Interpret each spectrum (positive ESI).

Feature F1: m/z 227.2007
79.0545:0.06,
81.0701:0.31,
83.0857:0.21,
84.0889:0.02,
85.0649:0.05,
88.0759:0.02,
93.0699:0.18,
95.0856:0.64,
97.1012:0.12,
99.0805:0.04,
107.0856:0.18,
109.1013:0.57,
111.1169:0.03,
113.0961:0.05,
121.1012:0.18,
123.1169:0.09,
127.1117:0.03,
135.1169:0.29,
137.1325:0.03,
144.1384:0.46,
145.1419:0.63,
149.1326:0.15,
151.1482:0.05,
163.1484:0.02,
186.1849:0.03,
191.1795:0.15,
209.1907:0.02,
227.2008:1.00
Ion C14H27O2+, likely [M+H]+ of C14H26O2; structure open. Retention time: 10.1 min.
Assigned peaks: m/z 227.2008 C14H27O2+ precursor; m/z 191.1795 C14H23+ loss of 2 H2O; m/z 151.1482 C11H19+ loss of C3H8O2; m/z 149.1326 C11H17+ loss of C3H10O2; m/z 127.1117 C8H15O+; m/z 123.1169 C9H15+; m/z 121.1012 C9H13+; m/z 113.0961 C7H13O+; m/z 111.1169 C8H15+; m/z 109.1013 C8H13+; m/z 107.0856 C8H11+; m/z 99.0805 C6H11O+; m/z 97.1012 C7H13+; m/z 95.0856 C7H11+; m/z 93.0699 C7H9+; m/z 85.0649 C5H9O+; m/z 83.0857 C6H11+; m/z 81.0701 C6H9+; m/z 79.0545 C6H7+
Structure candidates for C14H26O2 [M+H]+, most likely first: 14-hydroxytetradec-9-en-2-one, CC(=O)CCCCCCC=CCCCCO 26%; something else 74%

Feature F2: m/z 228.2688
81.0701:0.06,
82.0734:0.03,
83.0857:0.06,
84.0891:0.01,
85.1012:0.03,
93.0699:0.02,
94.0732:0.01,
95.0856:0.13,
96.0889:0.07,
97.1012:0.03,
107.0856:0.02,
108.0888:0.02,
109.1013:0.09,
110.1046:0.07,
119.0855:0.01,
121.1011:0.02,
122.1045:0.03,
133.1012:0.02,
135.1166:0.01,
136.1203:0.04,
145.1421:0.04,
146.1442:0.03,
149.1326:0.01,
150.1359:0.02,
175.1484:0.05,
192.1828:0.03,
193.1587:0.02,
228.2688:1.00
The ion is C15H34N+. Retention time: 10.1 min.

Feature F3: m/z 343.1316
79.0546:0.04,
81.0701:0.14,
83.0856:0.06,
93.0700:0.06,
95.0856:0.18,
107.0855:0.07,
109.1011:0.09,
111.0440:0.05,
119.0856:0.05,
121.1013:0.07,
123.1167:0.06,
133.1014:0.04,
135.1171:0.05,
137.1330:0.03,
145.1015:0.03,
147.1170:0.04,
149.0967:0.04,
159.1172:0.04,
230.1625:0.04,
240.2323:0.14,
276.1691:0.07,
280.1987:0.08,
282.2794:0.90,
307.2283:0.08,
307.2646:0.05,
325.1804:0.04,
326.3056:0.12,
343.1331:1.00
By mass alone: 135.1171 C10H15+, 123.1167 C9H15+, 121.1013 C9H13+, 119.0856 C9H11+, 111.0440 C6H7O2+, 109.1011 C8H13+, 107.0855 C8H11+, 95.0856 C7H11+, 93.0700 C7H9+, 83.0856 C6H11+, 81.0701 C6H9+. Formula: undetermined. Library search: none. Retention time: 10.1 min.

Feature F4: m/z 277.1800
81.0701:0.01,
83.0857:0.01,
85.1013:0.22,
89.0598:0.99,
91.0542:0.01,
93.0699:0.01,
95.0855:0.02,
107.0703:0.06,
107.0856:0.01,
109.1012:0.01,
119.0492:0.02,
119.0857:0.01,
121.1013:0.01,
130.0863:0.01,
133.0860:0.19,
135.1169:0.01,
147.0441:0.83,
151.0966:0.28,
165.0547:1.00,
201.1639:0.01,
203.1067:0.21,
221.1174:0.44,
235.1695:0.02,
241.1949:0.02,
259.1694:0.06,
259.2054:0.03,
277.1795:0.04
Tentatively 3,5-Di-tert-butyl-4-hydroxycinnamic acid, (E)-, CC(C)(C)c1cc(C=CC(=O)O)cc(C(C)(C)C)c1O or a related isomer (C17H24O3, [M+H]+). Retention time: 10.1 min.
Assigned peaks: m/z 277.1795 C17H25O3+ precursor; m/z 259.1694 C17H23O2+ loss of H2O; m/z 221.1174 C13H17O3+ loss of C4H8; m/z 203.1067 C13H15O2+ loss of C4H10O; m/z 165.0547 C9H9O3+; m/z 147.0441 C9H7O2+; m/z 107.0703 C4H11O3+; m/z 85.1013 C6H13+
Structure candidates for C17H24O3 [M+H]+, most likely first: 3,5-Di-tert-butyl-4-hydroxycinnamic acid, (E)-, CC(C)(C)c1cc(C=CC(=O)O)cc(C(C)(C)C)c1O 17%; something else 83%

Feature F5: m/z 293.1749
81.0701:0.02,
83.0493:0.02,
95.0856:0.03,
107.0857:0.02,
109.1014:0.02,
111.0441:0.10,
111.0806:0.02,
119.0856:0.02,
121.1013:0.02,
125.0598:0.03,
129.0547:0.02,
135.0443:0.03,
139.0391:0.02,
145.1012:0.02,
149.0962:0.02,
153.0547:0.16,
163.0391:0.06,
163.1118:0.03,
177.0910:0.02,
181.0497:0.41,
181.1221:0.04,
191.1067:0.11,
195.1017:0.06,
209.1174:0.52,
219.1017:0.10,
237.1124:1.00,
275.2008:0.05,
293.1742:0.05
Ion C17H25O4+, likely [M+H]+ of C17H24O4; structure open. Retention time: 10.2 min.
Assigned peaks: m/z 293.1742 C17H25O4+ precursor; m/z 237.1124 C13H17O4+ loss of C4H8; m/z 219.1017 C13H15O3+ loss of C4H10O; m/z 209.1174 C12H17O3+ loss of C5H8O; m/z 195.1017 C11H15O3+ loss of C6H10O; m/z 191.1067 C12H15O2+; m/z 181.0497 C9H9O4+; m/z 163.0391 C9H7O3+; m/z 153.0547 C8H9O3+; m/z 111.0441 C6H7O2+

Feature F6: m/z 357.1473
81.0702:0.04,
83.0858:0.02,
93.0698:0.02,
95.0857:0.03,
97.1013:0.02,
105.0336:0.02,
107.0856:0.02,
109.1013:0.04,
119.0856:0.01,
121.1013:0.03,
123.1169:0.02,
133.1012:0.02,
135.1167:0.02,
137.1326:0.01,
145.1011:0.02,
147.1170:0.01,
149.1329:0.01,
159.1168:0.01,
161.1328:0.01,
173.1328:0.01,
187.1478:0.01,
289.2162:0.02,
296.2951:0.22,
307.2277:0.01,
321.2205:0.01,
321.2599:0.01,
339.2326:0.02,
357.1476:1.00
By mass alone: 173.1328 C13H17+, 161.1328 C12H17+, 149.1329 C11H17+, 147.1170 C11H15+, 145.1011 C11H13+, 135.1167 C10H15+, 133.1012 C10H13+, 123.1169 C9H15+, 121.1013 C9H13+, 119.0856 C9H11+, 109.1013 C8H13+, 107.0856 C8H11+, 97.1013 C7H13+, 95.0857 C7H11+, 93.0698 C7H9+, 83.0858 C6H11+, 81.0702 C6H9+. Formula: undetermined. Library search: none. Retention time: 10.4 min.

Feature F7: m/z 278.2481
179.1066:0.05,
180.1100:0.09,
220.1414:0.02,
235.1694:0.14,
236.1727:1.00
Ion formula probably C18H32NO+. A better scan would help confirm this. Some main peaks are unassigned, so the spectrum may be mixed. Retention time: 10.5 min.

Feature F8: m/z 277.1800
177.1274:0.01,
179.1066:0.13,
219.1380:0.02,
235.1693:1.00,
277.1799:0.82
Ion C17H25O3+, likely [M+H]+ of C17H24O3; structure open. Retention time: 10.5 min.
Assigned peaks: m/z 277.1799 C17H25O3+ precursor; m/z 235.1693 C15H23O2+ loss of C2H2O; m/z 179.1066 C11H15O2+ loss of C6H10O
Structure candidates for C17H24O3 [M+H]+, most likely first: (3,6-ditert-butyl-2-formylphenyl) acetate, CC(=O)Oc1c(C(C)(C)C)ccc(C(C)(C)C)c1C=O 9%; (2,6-ditert-butyl-4-formylphenyl) acetate, CC(=O)Oc1c(C(C)(C)C)cc(C=O)cc1C(C)(C)C 4%; CC(=O)OC=C1C=C(C(C)(C)C)C(=O)C(C(C)(C)C)=C1 3%; something else 84%

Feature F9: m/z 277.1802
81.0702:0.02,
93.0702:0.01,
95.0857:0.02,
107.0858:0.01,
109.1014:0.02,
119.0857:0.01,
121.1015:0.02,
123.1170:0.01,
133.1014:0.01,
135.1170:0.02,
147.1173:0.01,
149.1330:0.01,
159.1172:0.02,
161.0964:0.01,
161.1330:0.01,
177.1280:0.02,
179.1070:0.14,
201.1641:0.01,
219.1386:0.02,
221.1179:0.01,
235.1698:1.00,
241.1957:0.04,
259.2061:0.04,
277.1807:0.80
Ion C17H25O3+, likely [M+H]+ of C17H24O3; structure open. Retention time: 10.6 min.
Assigned peaks: m/z 277.1807 C17H25O3+ precursor; m/z 235.1698 C15H23O2+ loss of C2H2O; m/z 179.1070 C11H15O2+ loss of C6H10O

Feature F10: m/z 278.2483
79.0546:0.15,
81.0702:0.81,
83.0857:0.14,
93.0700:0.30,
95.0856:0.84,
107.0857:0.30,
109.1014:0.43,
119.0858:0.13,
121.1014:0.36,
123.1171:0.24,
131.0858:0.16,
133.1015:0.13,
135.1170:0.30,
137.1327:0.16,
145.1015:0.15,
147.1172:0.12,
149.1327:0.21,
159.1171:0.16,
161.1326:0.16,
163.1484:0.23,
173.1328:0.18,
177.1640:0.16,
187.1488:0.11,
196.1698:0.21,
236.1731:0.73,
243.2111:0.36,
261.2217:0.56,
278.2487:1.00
Tentatively the lipid FA 18:3 amide (C18H31NO, [M+H]+). Retention time: 10.7 min.
Assigned peaks: m/z 278.2487 C18H32NO+ precursor; m/z 261.2217 C18H29O+ loss of NH3; m/z 243.2111 C18H27+ loss of H2O + NH3; m/z 196.1698 C12H22NO+ loss of C6H10; m/z 177.1640 C13H21+; m/z 163.1484 C12H19+; m/z 161.1326 C12H17+; m/z 149.1327 C11H17+; m/z 147.1172 C11H15+; m/z 145.1015 C11H13+; m/z 137.1327 C10H17+; m/z 135.1170 C10H15+; m/z 133.1015 C10H13+; m/z 131.0858 C10H11+; m/z 123.1171 C9H15+; m/z 121.1014 C9H13+; m/z 119.0858 C9H11+; m/z 109.1014 C8H13+; m/z 107.0857 C8H11+; m/z 95.0856 C7H11+; m/z 93.0700 C7H9+; m/z 83.0857 C6H11+; m/z 81.0702 C6H9+; m/z 79.0546 C6H7+

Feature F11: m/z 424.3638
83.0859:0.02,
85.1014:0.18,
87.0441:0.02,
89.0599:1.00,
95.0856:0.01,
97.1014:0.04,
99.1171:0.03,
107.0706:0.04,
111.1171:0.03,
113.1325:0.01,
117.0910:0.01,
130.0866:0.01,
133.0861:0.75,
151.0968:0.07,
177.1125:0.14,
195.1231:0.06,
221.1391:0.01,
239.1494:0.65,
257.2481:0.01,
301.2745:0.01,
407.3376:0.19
[M+NH4]+ of C22H46O6; probably Laureth-5, CCCCCCCCCCCCOCCOCCOCCOCCOCCO or a near isomer. Class: Organooxygen compounds. Retention time: 10.7 min.
Assigned peaks: m/z 407.3376 C22H47O6+ loss of NH3; m/z 239.1494 C10H23O6+; m/z 195.1231 C8H19O5+; m/z 151.0968 C6H15O4+; m/z 107.0706 C4H11O3+; m/z 85.1014 C6H13+
Structure candidates for C22H46O6 [M+NH4]+, most likely first: Laureth-5, CCCCCCCCCCCCOCCOCCOCCOCCOCCO 82%; something else 18%

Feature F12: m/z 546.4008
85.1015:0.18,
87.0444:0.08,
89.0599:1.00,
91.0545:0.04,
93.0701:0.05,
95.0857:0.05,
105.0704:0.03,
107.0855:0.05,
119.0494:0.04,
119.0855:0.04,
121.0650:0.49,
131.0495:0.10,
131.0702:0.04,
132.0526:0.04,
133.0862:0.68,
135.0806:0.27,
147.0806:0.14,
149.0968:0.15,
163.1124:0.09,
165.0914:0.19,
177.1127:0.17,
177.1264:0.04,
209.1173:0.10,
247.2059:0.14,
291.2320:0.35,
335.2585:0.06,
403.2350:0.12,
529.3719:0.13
Tentatively CCCCCCCCCc1ccc(OCCOCCOCCOCCOCCOCCOCCO)cc1 or a related isomer (C29H52O8, [M+NH4]+). Class: Benzene and substituted derivatives. Retention time: 10.9 min.
Assigned peaks: m/z 291.2320 C19H31O2+; m/z 247.2059 C17H27O+; m/z 209.1173 C12H17O3+; m/z 165.0914 C10H13O2+; m/z 163.1124 C11H15O+; m/z 149.0968 C10H13O+; m/z 147.0806 C10H11O+; m/z 135.0806 C9H11O+; m/z 131.0702 C6H11O3+; m/z 131.0495 C9H7O+; m/z 121.0650 C8H9O+; m/z 119.0855 C9H11+; m/z 107.0855 C8H11+; m/z 95.0857 C7H11+; m/z 93.0701 C7H9+; m/z 87.0444 C4H7O2+; m/z 85.1015 C6H13+
Structure candidates for C29H52O8 [M+NH4]+, most likely first: CCCCCCCCCc1ccc(OCCOCCOCCOCCOCCOCCOCCO)cc1 22%; CCCCCCC(C)(C)c1ccc(OCCOCCOCCOCCOCCOCCOCCO)cc1 18%; something else 60%

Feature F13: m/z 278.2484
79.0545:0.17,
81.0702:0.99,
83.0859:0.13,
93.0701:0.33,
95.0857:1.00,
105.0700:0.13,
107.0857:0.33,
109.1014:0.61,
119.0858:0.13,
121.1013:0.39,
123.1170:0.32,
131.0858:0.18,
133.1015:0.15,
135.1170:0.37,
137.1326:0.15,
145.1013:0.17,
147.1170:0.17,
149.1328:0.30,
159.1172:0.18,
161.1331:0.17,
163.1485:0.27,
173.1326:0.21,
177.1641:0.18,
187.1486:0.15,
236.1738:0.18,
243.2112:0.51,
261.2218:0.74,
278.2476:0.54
Likely the lipid FA 18:3 amide (C18H31NO, [M+H]+). Retention time: 10.9 min.
Assigned peaks: m/z 278.2476 C18H32NO+ precursor; m/z 261.2218 C18H29O+ loss of NH3; m/z 243.2112 C18H27+ loss of H2O + NH3; m/z 177.1641 C13H21+; m/z 163.1485 C12H19+; m/z 161.1331 C12H17+; m/z 149.1328 C11H17+; m/z 147.1170 C11H15+; m/z 145.1013 C11H13+; m/z 137.1326 C10H17+; m/z 135.1170 C10H15+; m/z 133.1015 C10H13+; m/z 131.0858 C10H11+; m/z 123.1170 C9H15+; m/z 121.1013 C9H13+; m/z 119.0858 C9H11+; m/z 109.1014 C8H13+; m/z 107.0857 C8H11+; m/z 105.0700 C8H9+; m/z 95.0857 C7H11+; m/z 93.0701 C7H9+; m/z 83.0859 C6H11+; m/z 81.0702 C6H9+; m/z 79.0545 C6H7+

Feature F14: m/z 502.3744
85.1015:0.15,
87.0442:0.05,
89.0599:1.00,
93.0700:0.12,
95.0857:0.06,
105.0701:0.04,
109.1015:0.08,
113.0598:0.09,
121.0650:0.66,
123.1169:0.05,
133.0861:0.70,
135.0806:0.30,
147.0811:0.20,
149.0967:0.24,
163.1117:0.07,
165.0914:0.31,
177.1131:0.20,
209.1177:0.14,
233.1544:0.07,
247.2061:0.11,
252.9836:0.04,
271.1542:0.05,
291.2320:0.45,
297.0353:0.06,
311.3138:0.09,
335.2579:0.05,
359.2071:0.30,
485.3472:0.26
Tentatively CCCCCCCCCc1ccc(OCCOCCOCCOCCOCCOCCO)cc1 or a related isomer (C27H48O7, [M+NH4]+). Class: Benzene and substituted derivatives. Retention time: 10.9 min.
Assigned peaks: m/z 485.3472 C27H49O7+ loss of NH3; m/z 359.2071 C18H31O7+; m/z 271.1542 C14H23O5+; m/z 247.2061 C17H27O+; m/z 233.1544 C15H21O2+; m/z 209.1177 C12H17O3+; m/z 165.0914 C10H13O2+; m/z 163.1117 C11H15O+; m/z 149.0967 C10H13O+; m/z 147.0811 C10H11O+; m/z 135.0806 C9H11O+; m/z 123.1169 C9H15+; m/z 121.0650 C8H9O+; m/z 113.0598 C6H9O2+; m/z 109.1015 C8H13+; m/z 105.0701 C8H9+; m/z 95.0857 C7H11+; m/z 93.0700 C7H9+; m/z 87.0442 C4H7O2+; m/z 85.1015 C6H13+
Structure candidates for C27H48O7 [M+NH4]+, most likely first: CCCCCCC(C)(C)c1ccc(OCCOCCOCCOCCOCCOCCO)cc1 21%; CCCCCCCCCc1ccc(OCCOCCOCCOCCOCCOCCO)cc1 14%; something else 65%

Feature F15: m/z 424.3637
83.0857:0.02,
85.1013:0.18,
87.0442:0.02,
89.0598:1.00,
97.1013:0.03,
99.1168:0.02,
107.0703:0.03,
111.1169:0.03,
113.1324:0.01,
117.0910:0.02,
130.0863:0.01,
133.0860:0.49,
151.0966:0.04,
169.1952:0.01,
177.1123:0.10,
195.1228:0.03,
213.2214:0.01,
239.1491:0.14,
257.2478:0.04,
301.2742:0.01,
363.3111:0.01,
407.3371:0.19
[M+NH4]+ of C22H46O6; probably Laureth-5, CCCCCCCCCCCCOCCOCCOCCOCCOCCO or a near isomer. Class: Organooxygen compounds. Retention time: 11.0 min.
Assigned peaks: m/z 407.3371 C22H47O6+ loss of NH3; m/z 239.1491 C10H23O6+; m/z 85.1013 C6H13+
Structure candidates for C22H46O6 [M+NH4]+, most likely first: Laureth-5, CCCCCCCCCCCCOCCOCCOCCOCCOCCO 82%; something else 18%

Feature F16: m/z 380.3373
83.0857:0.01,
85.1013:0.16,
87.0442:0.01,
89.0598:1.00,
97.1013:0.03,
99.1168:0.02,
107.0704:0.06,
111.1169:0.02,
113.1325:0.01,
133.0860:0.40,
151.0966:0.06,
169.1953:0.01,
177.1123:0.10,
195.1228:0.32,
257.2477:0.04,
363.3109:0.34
[M+NH4]+ of C20H42O5; probably 3,6,9,12-Tetraoxatetracosan-1-ol, CCCCCCCCCCCCOCCOCCOCCOCCO or a near isomer. Class: Organooxygen compounds. Retention time: 11.0 min.
Assigned peaks: m/z 363.3109 C20H43O5+ loss of NH3; m/z 195.1228 C8H19O5+; m/z 151.0966 C6H15O4+; m/z 107.0704 C4H11O3+; m/z 85.1013 C6H13+
Structure candidates for C20H42O5 [M+NH4]+, most likely first: 3,6,9,12-Tetraoxatetracosan-1-ol, CCCCCCCCCCCCOCCOCCOCCOCCO 83%; 2-[2-[2-[2-(3-methylundecoxy)ethoxy]ethoxy]ethoxy]ethanol, CCCCCCCCC(C)CCOCCOCCOCCOCCO 6%; something else 11%

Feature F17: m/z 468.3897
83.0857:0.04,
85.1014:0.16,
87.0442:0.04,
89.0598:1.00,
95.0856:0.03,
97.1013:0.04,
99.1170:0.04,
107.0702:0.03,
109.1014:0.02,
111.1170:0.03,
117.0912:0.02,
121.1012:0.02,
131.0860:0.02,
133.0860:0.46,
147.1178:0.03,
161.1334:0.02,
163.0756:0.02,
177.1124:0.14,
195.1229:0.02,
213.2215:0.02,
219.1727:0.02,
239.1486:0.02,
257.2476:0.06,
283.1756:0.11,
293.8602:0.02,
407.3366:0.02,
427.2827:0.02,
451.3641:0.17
Ion C24H54NO7+, likely [M+NH4]+ of C24H50O7; structure open. Class: Organooxygen compounds. Retention time: 11.0 min.
Assigned peaks: m/z 451.3641 C24H51O7+ loss of NH3; m/z 283.1756 C12H27O7+; m/z 257.2476 C16H33O2+; m/z 99.1170 C7H15+; m/z 87.0442 C4H7O2+; m/z 85.1014 C6H13+
Structure candidates for C24H50O7 [M+NH4]+, most likely first: Hexaethylene glycol monododecyl ether, CCCCCCCCCCCCOCCOCCOCCOCCOCCOCCO 38%; CCCCCCCCCCC(C)OCCOCCOCCOCCOCCOCCO (in silico) 5%; something else 57%

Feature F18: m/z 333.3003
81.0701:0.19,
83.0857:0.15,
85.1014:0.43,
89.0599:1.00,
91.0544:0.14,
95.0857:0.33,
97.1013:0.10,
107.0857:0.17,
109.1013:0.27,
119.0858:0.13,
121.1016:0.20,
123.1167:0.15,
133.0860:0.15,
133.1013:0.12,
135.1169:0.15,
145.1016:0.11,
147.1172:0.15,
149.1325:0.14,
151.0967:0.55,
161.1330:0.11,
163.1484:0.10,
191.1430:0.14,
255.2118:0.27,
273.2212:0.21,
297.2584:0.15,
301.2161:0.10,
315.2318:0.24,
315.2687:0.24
Tentatively 2-[2-(2-tridecoxyethoxy)ethoxy]ethanol, CCCCCCCCCCCCCOCCOCCOCCO or a related isomer (C19H40O4, [M+H]+). Class: Organooxygen compounds. Retention time: 11.0 min.
Assigned peaks: m/z 163.1484 C12H19+; m/z 161.1330 C12H17+; m/z 151.0967 C6H15O4+; m/z 149.1325 C11H17+; m/z 147.1172 C11H15+; m/z 135.1169 C10H15+; m/z 133.1013 C10H13+; m/z 123.1167 C9H15+; m/z 121.1016 C9H13+; m/z 119.0858 C9H11+; m/z 109.1013 C8H13+; m/z 107.0857 C8H11+; m/z 97.1013 C7H13+; m/z 95.0857 C7H11+; m/z 91.0544 C7H7+; m/z 85.1014 C6H13+; m/z 83.0857 C6H11+; m/z 81.0701 C6H9+
Structure candidates for C19H40O4 [M+H]+, most likely first: 2-[2-(2-tridecoxyethoxy)ethoxy]ethanol, CCCCCCCCCCCCCOCCOCCOCCO 41%; something else 59%

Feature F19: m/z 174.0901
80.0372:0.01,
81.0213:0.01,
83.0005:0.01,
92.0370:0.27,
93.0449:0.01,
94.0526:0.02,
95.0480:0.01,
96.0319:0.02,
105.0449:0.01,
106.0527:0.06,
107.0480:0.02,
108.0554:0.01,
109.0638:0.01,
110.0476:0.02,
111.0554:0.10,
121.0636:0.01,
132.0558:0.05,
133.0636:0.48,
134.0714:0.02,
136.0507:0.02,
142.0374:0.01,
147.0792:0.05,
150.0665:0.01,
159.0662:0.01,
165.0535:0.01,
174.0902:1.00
Losses from the precursor: HCN to 147.0792. By mass alone: 132.0558 C7H6N3+. Formula: undetermined. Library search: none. Retention time: 11.1 min.

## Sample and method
Source given for the study: environmental samples
Instrument: Q Exactive
Method: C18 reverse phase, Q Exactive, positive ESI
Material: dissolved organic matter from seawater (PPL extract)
Extract: solid phase extraction (PPL), methanol
Data set: Lab ETNP 2017 and 2018
Keywords: DOM, marine metabolomes
